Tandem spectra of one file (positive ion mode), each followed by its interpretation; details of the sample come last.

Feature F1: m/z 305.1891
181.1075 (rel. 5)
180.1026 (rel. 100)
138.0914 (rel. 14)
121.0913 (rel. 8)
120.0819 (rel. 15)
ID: Ion formula C17H25N2O3+; adduct and structure open. This scan alone may not settle the call. Observed at 2.6 min.
Peak formulas, by exact mass: 180.1026 C10H14NO2+ | 138.0914 C8H12NO+ | 120.0819 C8H10N+

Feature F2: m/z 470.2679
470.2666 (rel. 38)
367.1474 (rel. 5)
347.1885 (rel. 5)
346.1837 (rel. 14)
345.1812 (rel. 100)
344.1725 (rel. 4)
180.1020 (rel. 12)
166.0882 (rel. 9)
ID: Ion formula probably C26H36N3O5+. Possibly formed in the source. Observed at 2.6 min.
Peak formulas, by exact mass: 470.2666 C26H36N3O5+ (precursor) | 345.1812 C19H25N2O4+ | 180.1020 C10H14NO2+

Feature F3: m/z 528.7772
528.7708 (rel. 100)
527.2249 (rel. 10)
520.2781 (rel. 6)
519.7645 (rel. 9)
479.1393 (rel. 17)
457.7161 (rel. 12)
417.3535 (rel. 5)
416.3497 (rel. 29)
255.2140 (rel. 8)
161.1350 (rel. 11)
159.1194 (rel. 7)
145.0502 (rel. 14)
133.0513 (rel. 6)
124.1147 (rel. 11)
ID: Low-mass fragments fit 133.0513 C6H5N4+. Observed at 2.8 min.

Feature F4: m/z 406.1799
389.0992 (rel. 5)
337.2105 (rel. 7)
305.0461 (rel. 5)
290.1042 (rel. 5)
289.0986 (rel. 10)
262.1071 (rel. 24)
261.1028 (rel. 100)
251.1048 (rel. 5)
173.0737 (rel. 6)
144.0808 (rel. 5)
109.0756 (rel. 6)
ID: Ion C23H24N3O4+, likely [M+H]+ of C23H23N3O4; structure open. This scan alone may not settle the call. Observed at 2.8 min.
Peak formulas, by exact mass: 289.0986 C18H13N2O2+ | 261.1028 C17H13N2O+ | 251.1048 C12H15N2O4+ | 144.0808 C10H10N+ | 109.0756 C6H9N2+

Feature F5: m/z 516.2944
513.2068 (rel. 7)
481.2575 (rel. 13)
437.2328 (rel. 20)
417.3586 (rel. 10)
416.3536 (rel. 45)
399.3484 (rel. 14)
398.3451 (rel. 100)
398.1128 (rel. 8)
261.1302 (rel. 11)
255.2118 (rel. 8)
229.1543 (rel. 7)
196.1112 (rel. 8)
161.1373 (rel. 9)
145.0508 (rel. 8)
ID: Not annotated. Observed at 2.8 min.

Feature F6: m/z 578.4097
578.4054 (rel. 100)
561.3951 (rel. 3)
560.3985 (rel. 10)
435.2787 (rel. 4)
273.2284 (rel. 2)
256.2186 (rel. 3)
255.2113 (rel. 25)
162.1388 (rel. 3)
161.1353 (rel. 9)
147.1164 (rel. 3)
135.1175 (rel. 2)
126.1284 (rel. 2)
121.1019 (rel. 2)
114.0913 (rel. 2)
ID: Tentatively CC1CCC2(NC1)OC1CC3C4CCC5CC(OC6OC(CO)C(O)C(O)C6O)CCC5(C)C4CCC3(C)C1C2C or a related isomer (C33H55NO7, [M+H]+). Likely class: Steroids and steroid derivatives. Observed at 2.8 min.
Possible structures for C33H55NO7 [M+H]+ (probability): CC1CCC2(NC1)OC1CC3C4CCC5CC(OC6OC(CO)C(O)C(O)C6O)CCC5(C)C4CCC3(C)C1C2C 0.70 | not listed 0.30
Peak formulas, by exact mass: 578.4054 C33H56NO7+ (precursor) | 560.3985 C33H54NO6+ loss of H2O | 256.2186 C19H28+• | 255.2113 C19H27+ | 135.1175 C10H15+ | 126.1284 C8H16N+ | 121.1019 C9H13+ | 114.0913 C6H12NO+

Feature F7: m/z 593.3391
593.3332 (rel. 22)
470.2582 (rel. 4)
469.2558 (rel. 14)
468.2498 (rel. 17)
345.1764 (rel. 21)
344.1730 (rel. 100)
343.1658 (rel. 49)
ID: Ion C33H45N4O6+, likely [M+H]+ of C33H44N4O6; structure open. Observed at 2.9 min.
Possible structures for C33H44N4O6 [M+H]+ (probability): CCC1=C(C)C(Cc2[nH]c(C=C3N=C(CC4NC(=O)C(C)C4CC)C(C)=C3CCC(=O)O)c(CCC(=O)O)c2C)NC1=O (in silico) 0.16 | not listed 0.84
Peak formulas, by exact mass: 593.3332 C33H45N4O6+ (precursor) | 468.2498 C26H34N3O5+ | 344.1730 C19H24N2O4+• | 343.1658 C19H23N2O4+

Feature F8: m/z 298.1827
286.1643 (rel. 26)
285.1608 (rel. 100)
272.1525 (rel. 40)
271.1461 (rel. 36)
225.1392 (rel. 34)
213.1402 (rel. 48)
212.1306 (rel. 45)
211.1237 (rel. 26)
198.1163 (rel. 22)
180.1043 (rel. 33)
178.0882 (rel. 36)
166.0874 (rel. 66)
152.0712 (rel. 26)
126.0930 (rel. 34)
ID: Low-mass fragments fit 166.0874 C9H12NO2+, 152.0712 C8H10NO2+. Observed at 3.0 min.

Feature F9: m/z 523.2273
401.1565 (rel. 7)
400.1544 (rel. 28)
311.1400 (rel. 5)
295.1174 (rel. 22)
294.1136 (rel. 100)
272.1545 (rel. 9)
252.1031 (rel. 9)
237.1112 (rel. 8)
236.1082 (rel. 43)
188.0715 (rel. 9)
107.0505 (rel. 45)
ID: Ion formula probably C32H31N2O5+. Observed at 3.0 min.
Peak formulas, by exact mass: 400.1544 C25H22NO4+ | 311.1400 C18H19N2O3+ | 294.1136 C18H16NO3+ | 252.1031 C16H14NO2+ | 236.1082 C16H14NO+ | 188.0715 C11H10NO2+ | 107.0505 C7H7O+

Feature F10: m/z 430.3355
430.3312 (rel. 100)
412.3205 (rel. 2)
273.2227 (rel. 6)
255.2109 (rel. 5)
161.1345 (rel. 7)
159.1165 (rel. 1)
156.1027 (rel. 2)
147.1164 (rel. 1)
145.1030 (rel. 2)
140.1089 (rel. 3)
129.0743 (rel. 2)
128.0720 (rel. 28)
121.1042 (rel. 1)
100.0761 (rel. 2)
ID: Ion C27H44NO3+, likely [M+H]+ of C27H43NO3; structure open. This scan alone may not settle the call. Observed at 3.0 min.
Peak formulas, by exact mass: 430.3312 C27H44NO3+ (precursor) | 273.2227 C19H29O+ | 255.2109 C19H27+ | 156.1027 C8H14NO2+ | 128.0720 C6H10NO2+ | 100.0761 C5H10NO+

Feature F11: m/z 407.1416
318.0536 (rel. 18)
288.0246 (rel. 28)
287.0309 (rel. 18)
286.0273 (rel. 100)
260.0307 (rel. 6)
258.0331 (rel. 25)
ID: C20H23ClN2O5, seen as [M+H]+; assigned to Amlodipine metabolite M9, CCOC(=O)c1c(COCCN)nc(C)c(C(=O)OC)c1-c1ccccc1Cl. Much of the strong signal is not assigned to this ion. Observed at 3.1 min.

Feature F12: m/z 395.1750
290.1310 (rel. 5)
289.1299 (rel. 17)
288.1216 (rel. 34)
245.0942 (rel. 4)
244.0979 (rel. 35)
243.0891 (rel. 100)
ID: Ion formula probably C21H23N4O4+. Observed at 3.1 min.
Peak formulas, by exact mass: 289.1299 C14H17N4O3+ | 288.1216 C14H16N4O3+• | 244.0979 C14H14NO3+ | 243.0891 C12H11N4O2+

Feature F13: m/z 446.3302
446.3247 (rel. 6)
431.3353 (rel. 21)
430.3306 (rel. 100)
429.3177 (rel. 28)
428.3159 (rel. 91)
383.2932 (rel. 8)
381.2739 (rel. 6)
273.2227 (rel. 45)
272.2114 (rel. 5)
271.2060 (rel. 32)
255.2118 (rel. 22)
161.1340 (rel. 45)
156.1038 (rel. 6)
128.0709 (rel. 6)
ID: Ion formula C27H44NO4+; adduct and structure open. This scan alone may not settle the call. Observed at 3.2 min.
Peak formulas, by exact mass: 446.3247 C27H44NO4+ (precursor) | 428.3159 C27H42NO3+ loss of H2O | 273.2227 C19H29O+ | 271.2060 C19H27O+ | 255.2118 C19H27+ | 161.1340 C12H17+ | 128.0709 C6H10NO2+

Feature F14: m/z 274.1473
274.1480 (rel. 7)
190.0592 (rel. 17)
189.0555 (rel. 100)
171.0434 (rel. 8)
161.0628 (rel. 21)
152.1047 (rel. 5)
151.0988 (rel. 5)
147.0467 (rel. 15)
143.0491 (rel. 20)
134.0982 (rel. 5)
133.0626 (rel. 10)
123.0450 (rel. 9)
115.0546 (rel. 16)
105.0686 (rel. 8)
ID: Ion formula probably C16H20NO3+. This scan alone may not settle the call. Observed at 3.3 min.
Peak formulas, by exact mass: 274.1480 C16H20NO3+ (precursor) | 189.0555 C11H9O3+ loss of C5H11N | 143.0491 C10H7O+ | 123.0450 C7H7O2+ | 115.0546 C9H7+

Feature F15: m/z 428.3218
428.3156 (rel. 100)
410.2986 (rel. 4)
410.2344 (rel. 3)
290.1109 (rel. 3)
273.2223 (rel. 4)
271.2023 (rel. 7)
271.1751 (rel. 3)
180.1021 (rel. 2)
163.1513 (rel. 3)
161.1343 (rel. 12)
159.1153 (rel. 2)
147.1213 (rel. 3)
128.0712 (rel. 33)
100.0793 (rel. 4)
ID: Ion formula probably C27H42NO3+. This scan alone may not settle the call. Observed at 3.3 min.
Peak formulas, by exact mass: 428.3156 C27H42NO3+ (precursor) | 273.2223 C19H29O+ | 180.1021 C10H14NO2+ | 128.0712 C6H10NO2+

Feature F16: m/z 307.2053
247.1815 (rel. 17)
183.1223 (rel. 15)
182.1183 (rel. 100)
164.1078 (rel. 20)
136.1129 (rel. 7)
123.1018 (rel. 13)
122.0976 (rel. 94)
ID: Ion formula probably C17H27N2O3+. Observed at 3.3 min.
Peak formulas, by exact mass: 247.1815 C15H23N2O+ loss of C2H4O2 | 182.1183 C10H16NO2+ | 164.1078 C10H14NO+ | 136.1129 C9H14N+ | 122.0976 C8H12N+

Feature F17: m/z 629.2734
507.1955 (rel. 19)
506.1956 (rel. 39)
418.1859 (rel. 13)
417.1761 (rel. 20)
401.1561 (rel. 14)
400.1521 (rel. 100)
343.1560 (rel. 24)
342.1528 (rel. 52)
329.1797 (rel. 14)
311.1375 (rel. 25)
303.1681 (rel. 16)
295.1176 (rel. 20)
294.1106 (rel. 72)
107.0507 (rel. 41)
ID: Ion formula probably C39H37N2O6+. Observed at 3.3 min.

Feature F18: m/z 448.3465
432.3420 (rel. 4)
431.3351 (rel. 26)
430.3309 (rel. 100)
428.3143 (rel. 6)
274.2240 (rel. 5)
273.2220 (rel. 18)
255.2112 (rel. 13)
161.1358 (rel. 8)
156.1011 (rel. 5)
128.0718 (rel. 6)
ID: Ion formula C27H46NO4+; adduct and structure open. This scan alone may not settle the call. Observed at 3.4 min.

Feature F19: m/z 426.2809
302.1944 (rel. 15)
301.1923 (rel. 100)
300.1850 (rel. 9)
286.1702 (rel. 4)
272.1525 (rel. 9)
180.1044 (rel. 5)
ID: Ion formula probably C25H36N3O3+. Observed at 3.4 min.
Peak formulas, by exact mass: 301.1923 C18H25N2O2+

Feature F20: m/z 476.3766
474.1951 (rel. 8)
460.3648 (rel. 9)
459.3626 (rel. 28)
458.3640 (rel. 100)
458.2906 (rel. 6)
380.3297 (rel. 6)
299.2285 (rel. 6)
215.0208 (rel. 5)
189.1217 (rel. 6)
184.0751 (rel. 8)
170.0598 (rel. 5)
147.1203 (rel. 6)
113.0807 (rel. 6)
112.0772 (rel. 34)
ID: Ion formula probably C29H50NO4+. Observed at 3.4 min.
Peak formulas, by exact mass: 458.3640 C29H48NO3+ loss of H2O | 170.0598 C11H8NO+

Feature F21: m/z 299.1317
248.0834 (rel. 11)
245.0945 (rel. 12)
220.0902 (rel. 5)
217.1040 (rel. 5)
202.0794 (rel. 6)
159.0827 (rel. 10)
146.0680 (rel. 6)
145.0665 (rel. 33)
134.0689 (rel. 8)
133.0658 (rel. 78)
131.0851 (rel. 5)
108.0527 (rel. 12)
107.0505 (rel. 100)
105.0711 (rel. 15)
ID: Ion formula probably C18H19O4+. This scan alone may not settle the call. Observed at 3.5 min.
Possible structures for C18H18O4 [M+H]+ (probability): Enterolactone, O=C1OCC(Cc2cccc(O)c2)C1Cc1cccc(O)c1 0.21 | 3,4-bis[(4-hydroxyphenyl)methyl]oxolan-2-one, O=C1OCC(Cc2ccc(O)cc2)C1Cc1ccc(O)cc1 0.06 | not listed 0.73
Peak formulas, by exact mass: 248.0834 C17H12O2+• | 133.0658 C9H9O+ | 107.0505 C7H7O+ | 105.0711 C8H9+

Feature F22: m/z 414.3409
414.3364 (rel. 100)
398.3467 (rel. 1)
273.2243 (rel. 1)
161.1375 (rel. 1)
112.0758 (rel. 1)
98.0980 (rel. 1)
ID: Ion formula probably C27H44NO2+. This scan alone may not settle the call. Observed at 3.6 min.

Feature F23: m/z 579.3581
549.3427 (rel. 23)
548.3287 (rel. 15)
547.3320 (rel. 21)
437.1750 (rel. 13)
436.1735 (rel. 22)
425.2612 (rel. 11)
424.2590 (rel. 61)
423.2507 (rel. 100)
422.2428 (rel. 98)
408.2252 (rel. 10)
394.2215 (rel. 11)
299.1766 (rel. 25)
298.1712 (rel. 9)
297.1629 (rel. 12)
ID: Ion formula probably C33H47N4O5+. This scan alone may not settle the call. Observed at 3.6 min.

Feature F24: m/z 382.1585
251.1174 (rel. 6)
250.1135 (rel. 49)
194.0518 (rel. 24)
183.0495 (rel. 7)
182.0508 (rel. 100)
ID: Likely CSc1nc(NCC=C(C)C)c2ncn(C3OC(CO)C(O)C3O)c2n1 (C16H23N5O4S, [M+H]+). Likely class: Purine nucleosides. Observed at 3.6 min.
Possible structures for C16H23N5O4S [M+H]+ (probability): CSc1nc(NCC=C(C)C)c2ncn(C3OC(CO)C(O)C3O)c2n1 0.75 | not listed 0.25
Peak formulas, by exact mass: 250.1135 C11H16N5S+ (piece *n1cnc2c(NCC=C(C)C)nc(SC)nc21) | 194.0518 C9H10N2OS+• | 182.0508 C6H8N5S+

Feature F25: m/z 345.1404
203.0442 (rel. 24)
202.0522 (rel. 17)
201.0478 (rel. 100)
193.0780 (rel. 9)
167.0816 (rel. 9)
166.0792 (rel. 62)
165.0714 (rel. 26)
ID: Likely De(carboxymethoxy) cetirizine acetic acid, O=C(O)CN1CCN(C(c2ccccc2)c2ccc(Cl)cc2)CC1 (C19H21ClN2O2, [M+H]+). Observed at 3.6 min.
Possible structures for C19H21ClN2O2 [M+H]+ (probability): De(carboxymethoxy) cetirizine acetic acid, O=C(O)CN1CCN(C(c2ccccc2)c2ccc(Cl)cc2)CC1 0.78 | not listed 0.22
Peak formulas, by exact mass: 201.0478 C13H10Cl+ (piece *C(c1ccccc1)c1ccc(Cl)cc1) | 193.0780 C12H14Cl+ | 166.0792 C13H10+• | 165.0714 C13H9+

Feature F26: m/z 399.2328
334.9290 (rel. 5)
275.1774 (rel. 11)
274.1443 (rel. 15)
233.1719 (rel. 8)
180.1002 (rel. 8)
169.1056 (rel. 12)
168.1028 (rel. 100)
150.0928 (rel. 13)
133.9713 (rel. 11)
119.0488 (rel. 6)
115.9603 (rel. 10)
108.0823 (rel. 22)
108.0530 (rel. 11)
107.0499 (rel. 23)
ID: Ion formula probably C23H31N2O4+. This scan alone may not settle the call. Observed at 3.6 min.
Peak formulas, by exact mass: 275.1774 C16H23N2O2+ | 274.1443 C16H20NO3+ | 168.1028 C9H14NO2+ | 150.0928 C9H12NO+ | 119.0488 C8H7O+ | 107.0499 C7H7O+

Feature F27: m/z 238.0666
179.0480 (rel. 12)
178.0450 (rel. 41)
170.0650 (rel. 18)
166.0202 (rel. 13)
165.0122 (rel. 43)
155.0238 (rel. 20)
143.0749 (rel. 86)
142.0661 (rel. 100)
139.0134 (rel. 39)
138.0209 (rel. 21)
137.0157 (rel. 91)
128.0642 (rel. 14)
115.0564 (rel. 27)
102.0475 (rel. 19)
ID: Neutral losses: C2H4O2 to 178.0450. Low-mass fragments fit 142.0661 C10H8N+. Observed at 3.7 min.

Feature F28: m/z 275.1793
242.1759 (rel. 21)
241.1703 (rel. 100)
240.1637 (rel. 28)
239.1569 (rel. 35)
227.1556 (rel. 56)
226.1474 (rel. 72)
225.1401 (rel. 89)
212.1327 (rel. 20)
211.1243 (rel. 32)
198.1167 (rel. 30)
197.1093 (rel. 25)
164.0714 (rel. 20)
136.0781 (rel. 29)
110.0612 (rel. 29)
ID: Likely calcium adduct ion: CaC13H28N2Na+. Observed at 3.7 min.

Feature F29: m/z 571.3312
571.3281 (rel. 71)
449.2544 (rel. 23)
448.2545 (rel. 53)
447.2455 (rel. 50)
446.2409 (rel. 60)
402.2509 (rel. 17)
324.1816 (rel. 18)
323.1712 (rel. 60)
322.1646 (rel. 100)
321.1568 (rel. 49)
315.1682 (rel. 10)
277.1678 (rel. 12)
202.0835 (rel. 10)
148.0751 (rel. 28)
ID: Ion formula probably C32H44N4NaO4+. Observed at 3.7 min.
Peak formulas, by exact mass: 571.3281 C32H44N4NaO4+ (precursor) | 449.2544 C24H34N4NaO3+ | 448.2545 C31H32N2O+• | 447.2455 C31H31N2O+ | 402.2509 C21H35N2NaO4+• | 322.1646 C15H22N4O4+• | 321.1568 C15H21N4O4+ | 315.1682 C16H24N2NaO3+ | 202.0835 C7H12N3O4+ | 148.0751 C7H8N4+•

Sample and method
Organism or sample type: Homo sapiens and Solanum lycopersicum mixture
Instrument: maXis
Study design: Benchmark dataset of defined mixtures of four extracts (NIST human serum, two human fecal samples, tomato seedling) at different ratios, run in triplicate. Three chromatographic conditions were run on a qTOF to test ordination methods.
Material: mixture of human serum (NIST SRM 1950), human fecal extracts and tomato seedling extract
Serum percent: 25
Extract: 70/30 methanol/water, SPE Oasis HLB
Study: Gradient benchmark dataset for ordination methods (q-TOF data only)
